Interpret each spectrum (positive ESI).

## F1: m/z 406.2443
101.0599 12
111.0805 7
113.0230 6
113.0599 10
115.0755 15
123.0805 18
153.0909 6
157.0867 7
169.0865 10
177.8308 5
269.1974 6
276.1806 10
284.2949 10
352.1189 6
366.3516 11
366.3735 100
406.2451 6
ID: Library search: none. No formula scored well. Low-mass fragments fit 169.0865 C9H13O3+, 123.0805 C8H11O+, 115.0755 C6H11O2+, 113.0599 C6H9O2+, 113.0230 C5H5O3+, 111.0805 C7H11O+, 101.0599 C5H9O2+. It comes off at 547 s.

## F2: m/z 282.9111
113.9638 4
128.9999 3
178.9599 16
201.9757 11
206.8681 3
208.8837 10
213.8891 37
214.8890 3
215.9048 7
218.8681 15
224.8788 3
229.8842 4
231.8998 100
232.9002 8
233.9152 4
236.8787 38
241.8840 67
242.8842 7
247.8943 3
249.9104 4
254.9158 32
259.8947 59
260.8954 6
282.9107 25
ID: Likely inorganic or metal-containing ion. It comes off at 655 s.

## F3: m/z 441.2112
121.0623 17 C6H10NaO+
123.0417 100 C5H8NaO2+
137.0574 42 C6H10NaO2+
138.0652 5
158.9640 6
163.0732 5 C8H12NaO2+
164.0809 7
165.0522 6 C7H10NaO3+
177.0886 6 C9H14NaO2+
179.0682 16 C8H12NaO3+
179.1044 5 C9H16NaO2+
181.0837 27 C8H14NaO3+
184.8890 6
193.0838 17 C9H14NaO3+
195.0991 11 C9H16NaO3+
197.0787 15 C8H14NaO4+
207.0994 5 C10H16NaO3+
209.0784 10 C9H14NaO4+
211.0942 5 C9H16NaO4+
221.1146 5 C11H18NaO3+
223.0942 8 C10H16NaO4+
235.1302 8 C12H20NaO3+
237.1100 33 C11H18NaO4+
239.0891 7 C10H16NaO5+
251.1257 27 C12H20NaO4+
252.8766 10
253.1045 14 C11H18NaO5+
255.1203 8 C11H20NaO5+
267.1202 6 C12H20NaO5+
279.1201 4 C13H20NaO5+
295.1515 4 C14H24NaO5+
311.1271 5
311.1468 33 C14H24NaO6+
311.1838 4 C15H28NaO5+
367.1731 4 C17H28NaO7+ loss of C3H6O2
441.2096 31 C20H34NaO9+ precursor
ID: Likely formula C20H34O9 ([M+Na]+, ion C20H34NaO9+). It comes off at 645 s.

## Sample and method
Acquired on: Q Exactive
Run type: blank
Method: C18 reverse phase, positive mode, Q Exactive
Study: Populus trees 153 microbial isolates
MassIVE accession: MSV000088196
